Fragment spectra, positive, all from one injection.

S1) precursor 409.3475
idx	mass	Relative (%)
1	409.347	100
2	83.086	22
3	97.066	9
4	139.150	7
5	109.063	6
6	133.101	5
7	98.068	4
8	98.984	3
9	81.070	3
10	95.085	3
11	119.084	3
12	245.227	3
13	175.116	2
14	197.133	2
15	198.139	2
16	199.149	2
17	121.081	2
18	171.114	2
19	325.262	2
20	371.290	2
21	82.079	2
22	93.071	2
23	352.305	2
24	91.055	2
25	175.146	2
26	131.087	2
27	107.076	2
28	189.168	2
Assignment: Low-mass fragments fit 133.101 C10H13+, 97.066 C6H9O+, 95.085 C7H11+, 91.055 C7H7+, 83.086 C6H11+, 81.070 C6H9+. Elutes at 8.8 min.

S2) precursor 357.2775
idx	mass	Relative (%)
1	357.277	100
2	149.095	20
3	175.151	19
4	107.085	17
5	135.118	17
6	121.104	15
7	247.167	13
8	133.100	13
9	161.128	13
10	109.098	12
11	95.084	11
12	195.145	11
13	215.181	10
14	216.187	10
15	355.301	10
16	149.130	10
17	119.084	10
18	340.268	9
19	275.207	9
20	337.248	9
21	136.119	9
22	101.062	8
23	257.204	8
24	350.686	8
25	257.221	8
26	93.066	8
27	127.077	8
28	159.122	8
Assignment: Composition C24H37O2+; not identified further. This scan alone may not settle the call. Elutes at 8.8 min.

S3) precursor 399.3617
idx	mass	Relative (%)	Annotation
1	399.362	100	C28H47O+ precursor
2	109.065	23	C7H9O+
3	97.065	19	C6H9O+
4	397.345	7
5	381.351	4	C28H45+ loss of H2O
6	81.071	2	C6H9+
7	83.050	2	C5H7O+
8	123.080	2	C8H11O+
9	133.101	2	C10H13+
10	135.118	2	C10H15+
11	95.086	2	C7H11+
12	163.111	1
13	83.086	1	C6H11+
14	199.148	1	C15H19+
15	98.067	1
16	121.102	1	C9H13+
17	110.071	1
18	159.114	1
19	97.101	1	C7H13+
20	91.053	1
21	123.117	1
22	119.085	1
23	241.198	1
24	177.131	1
25	231.177	1
26	201.168	1
27	173.131	1
28	177.161	1
Assignment: [M+H]+ of C28H46O; best candidate, uncertain: campest-4-en-3-one, CC(C)C(C)CCC(C)C1CCC2C3CCC4=CC(=O)CCC4(C)C3CCC12C. Class: Steroids and steroid derivatives. Elutes at 8.8 min.
Chance of each structure for C28H46O [M+H]+: campest-4-en-3-one, CC(C)C(C)CCC(C)C1CCC2C3CCC4=CC(=O)CCC4(C)C3CCC12C: 68%; CCC(C)CCCC(C)C1CCC2C3CCC4=CC(=O)CCC4(C)C3CCC12C: 3%; not listed: 29%

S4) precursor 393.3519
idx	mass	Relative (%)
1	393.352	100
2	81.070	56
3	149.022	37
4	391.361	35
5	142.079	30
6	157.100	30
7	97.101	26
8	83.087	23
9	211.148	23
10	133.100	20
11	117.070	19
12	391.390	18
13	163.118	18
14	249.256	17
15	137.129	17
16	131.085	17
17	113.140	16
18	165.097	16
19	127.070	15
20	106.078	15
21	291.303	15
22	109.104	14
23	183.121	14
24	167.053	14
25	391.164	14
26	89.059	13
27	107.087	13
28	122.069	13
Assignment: Best ion formula, uncertain: C29H45+. This ion alone may not settle the call. Elutes at 8.8 min.

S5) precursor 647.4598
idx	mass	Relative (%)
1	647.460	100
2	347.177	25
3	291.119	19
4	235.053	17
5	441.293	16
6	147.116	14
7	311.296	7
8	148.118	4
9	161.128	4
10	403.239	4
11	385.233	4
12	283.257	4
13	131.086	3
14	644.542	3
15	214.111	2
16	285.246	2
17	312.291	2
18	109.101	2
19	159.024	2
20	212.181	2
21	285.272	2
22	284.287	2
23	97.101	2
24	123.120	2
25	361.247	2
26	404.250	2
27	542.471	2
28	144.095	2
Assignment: [M+H]+ of C42H63O3P, probably Irgafos 168, CC(C)(C)c1ccc(OP(Oc2ccc(C(C)(C)C)cc2C(C)(C)C)Oc2ccc(C(C)(C)C)cc2C(C)(C)C)c(C(C)(C)C)c1. Elutes at 8.9 min.

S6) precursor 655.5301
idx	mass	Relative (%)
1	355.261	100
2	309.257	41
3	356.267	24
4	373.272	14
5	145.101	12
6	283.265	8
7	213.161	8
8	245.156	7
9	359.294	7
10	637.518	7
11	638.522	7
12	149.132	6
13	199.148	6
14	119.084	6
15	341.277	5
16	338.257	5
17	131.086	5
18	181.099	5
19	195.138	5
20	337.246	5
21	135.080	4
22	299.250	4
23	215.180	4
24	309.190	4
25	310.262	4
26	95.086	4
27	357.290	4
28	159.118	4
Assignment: Composition C42H71O5+; not identified further. Elutes at 8.9 min.

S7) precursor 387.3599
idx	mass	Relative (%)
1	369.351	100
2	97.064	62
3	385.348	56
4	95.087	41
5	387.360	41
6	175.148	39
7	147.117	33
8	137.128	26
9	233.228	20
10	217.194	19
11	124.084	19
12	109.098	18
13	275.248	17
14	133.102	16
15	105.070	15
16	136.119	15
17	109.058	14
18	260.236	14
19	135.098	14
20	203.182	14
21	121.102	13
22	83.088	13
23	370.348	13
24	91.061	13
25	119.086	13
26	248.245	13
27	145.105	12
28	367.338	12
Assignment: Composition C27H47O+; not identified further. This scan alone may not settle the call. Elutes at 8.9 min.

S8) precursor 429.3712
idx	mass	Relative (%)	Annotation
1	165.090	100	C10H13O2+
2	429.371	79	C29H49O2+ precursor
3	163.111	13	C11H15O+
4	164.082	12
5	166.094	11
6	177.089	10
7	205.121	10
8	149.096	8	C10H13O+
9	219.137	8
10	137.096	6	C9H13O+
11	191.106	6	C12H15O2+
12	233.151	3
13	135.080	3
14	121.066	3
15	119.086	3
16	303.233	3
17	201.126	3
18	401.341	3
19	175.111	3
20	411.360	3
21	136.088	3
22	122.070	3
23	85.101	3
24	247.166	3
25	81.069	2
26	289.214	2
27	121.101	2
Assignment: Ion C29H49O2+, likely [M+H]+ of C29H48O2; structure open. Class: Prenol lipids. Elutes at 9.1 min.
Chance of each structure for C29H48O2 [M+H]+: C=C(C)CCCC(C)CCCC(C)CCCC1(C)CCc2c(C)c(O)c(C)c(C)c2O1: 30%; C=C(C)C(CCC(C)CCCC(C)C)CCC1(C)CCc2c(C)c(O)c(C)c(C)c2O1: 3%; not listed: 67%

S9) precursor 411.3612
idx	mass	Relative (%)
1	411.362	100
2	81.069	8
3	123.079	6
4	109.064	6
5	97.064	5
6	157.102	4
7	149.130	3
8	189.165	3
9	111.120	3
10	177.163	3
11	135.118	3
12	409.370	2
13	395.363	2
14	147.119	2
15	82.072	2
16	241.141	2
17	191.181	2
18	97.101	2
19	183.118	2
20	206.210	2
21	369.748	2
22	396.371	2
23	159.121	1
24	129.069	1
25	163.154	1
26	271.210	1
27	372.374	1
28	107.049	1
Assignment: Best ion formula, uncertain: C29H47O+. This scan alone may not settle the call. Elutes at 9.1 min.

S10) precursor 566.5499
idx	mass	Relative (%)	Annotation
1	548.540	100	C36H70NO2+ loss of H2O
2	549.545	44
3	566.552	34	C36H72NO3+ precursor
4	284.296	32	C18H38NO+
5	165.089	22
6	302.307	16
7	266.285	16	C18H36N+
8	282.285	11
9	530.529	10	C36H68NO+ loss of 2 H2O
10	550.549	9
11	81.071	7	C6H9+
12	285.298	6
13	254.299	5
14	95.085	5	C7H11+
15	531.522	5
16	262.252	4	C18H32N+
17	563.528	4
18	256.259	4
19	563.357	3
20	161.102	3
21	546.529	3
22	310.305	3
23	265.174	3
24	149.133	3
25	241.156	3
26	236.239	3
27	264.269	3
28	211.946	3
Assignment: Tentatively the lipid Cer 36:1;O2 (C36H71NO3, [M+H]+). This scan alone may not settle the call. Elutes at 9.2 min.

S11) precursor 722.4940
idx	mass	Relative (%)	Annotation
1	663.455	100	C42H64O4P+ loss of C2H5NO
2	495.266	49	C30H40O4P+
3	664.459	40
4	439.204	32	C26H32O4P+
5	607.392	27	C38H56O4P+
6	327.079	22	C18H16O4P+
7	383.140	13	C22H24O4P+
8	551.330	12	C34H48O4P+
9	496.270	12
10	608.398	9
11	440.210	8
12	685.434	7
13	251.049	7
14	665.467	7	C42H66O4P+ loss of C2H3NO
15	552.329	6
16	311.294	5	C20H39O2+
17	328.081	4
18	147.117	3
19	441.214	3
20	497.271	3
21	384.142	2
22	307.108	2
23	686.438	2
Assignment: Best ion formula, uncertain: C44H69NO5P+. Elutes at 9.2 min.

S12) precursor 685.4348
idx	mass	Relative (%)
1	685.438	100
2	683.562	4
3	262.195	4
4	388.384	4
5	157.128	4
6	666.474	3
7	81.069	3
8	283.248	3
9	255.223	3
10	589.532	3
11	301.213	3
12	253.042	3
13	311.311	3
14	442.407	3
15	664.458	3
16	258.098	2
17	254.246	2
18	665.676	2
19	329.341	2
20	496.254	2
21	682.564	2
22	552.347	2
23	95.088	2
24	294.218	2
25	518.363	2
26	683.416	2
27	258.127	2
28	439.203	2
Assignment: Composition C42H63NaO4P+; not identified further. This ion alone may not settle the call. Elutes at 9.2 min.

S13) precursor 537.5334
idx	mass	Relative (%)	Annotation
1	282.279	100	C18H36NO+
2	537.539	29	C34H69N2O2+ precursor
3	299.305	25	C18H39N2O+
4	283.282	19
5	281.296	16	C18H37N2+
6	300.304	11
7	284.294	9
8	310.309	4
9	97.100	3
10	504.530	3
11	522.531	3
12	535.517	3
13	523.535	2
14	302.307	2
15	266.277	2
Assignment: [M+H]+ of C34H68N2O2; a weak lead is N-[2-(hexadecanoylamino)ethyl]hexadecanamide, CCCCCCCCCCCCCCCC(=O)NCCNC(=O)CCCCCCCCCCCCCCC or something close to it. Class: Fatty Acyls. Elutes at 9.2 min.
Chance of each structure for C34H68N2O2 [M+H]+: N-[2-(hexadecanoylamino)ethyl]hexadecanamide, CCCCCCCCCCCCCCCC(=O)NCCNC(=O)CCCCCCCCCCCCCCC: 65%; not listed: 35%

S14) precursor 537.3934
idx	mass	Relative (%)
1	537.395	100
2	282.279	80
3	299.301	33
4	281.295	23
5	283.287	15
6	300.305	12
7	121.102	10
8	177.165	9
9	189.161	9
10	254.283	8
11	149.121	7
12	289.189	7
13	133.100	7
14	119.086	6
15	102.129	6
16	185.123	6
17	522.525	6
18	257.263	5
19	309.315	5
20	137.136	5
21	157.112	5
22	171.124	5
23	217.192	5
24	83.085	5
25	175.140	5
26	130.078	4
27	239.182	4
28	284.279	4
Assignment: Best ion formula, uncertain: C35H53O4+. This scan alone may not settle the call. Much of the strong signal is not assigned to this ion. Elutes at 9.3 min.

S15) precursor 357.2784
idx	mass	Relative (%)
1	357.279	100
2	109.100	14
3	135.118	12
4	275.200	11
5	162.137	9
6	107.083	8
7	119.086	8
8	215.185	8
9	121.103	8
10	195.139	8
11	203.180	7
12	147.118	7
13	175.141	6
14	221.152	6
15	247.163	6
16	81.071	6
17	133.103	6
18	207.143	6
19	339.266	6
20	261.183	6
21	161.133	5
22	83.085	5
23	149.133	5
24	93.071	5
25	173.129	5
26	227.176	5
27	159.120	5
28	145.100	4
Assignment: Composition C24H37O2+; not identified further. Elutes at 9.3 min.

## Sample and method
Organism or sample type: Homo sapiens
Mass spectrometer: maXis
Study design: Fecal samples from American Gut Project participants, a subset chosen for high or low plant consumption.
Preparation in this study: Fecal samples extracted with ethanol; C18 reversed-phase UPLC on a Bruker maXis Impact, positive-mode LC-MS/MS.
Method: C18 RP-UPLC, Bruker maXis Impact, positive mode
Material: feces
Extract: ethanol
Dataset: AGP high/low plant consumption subset
MassIVE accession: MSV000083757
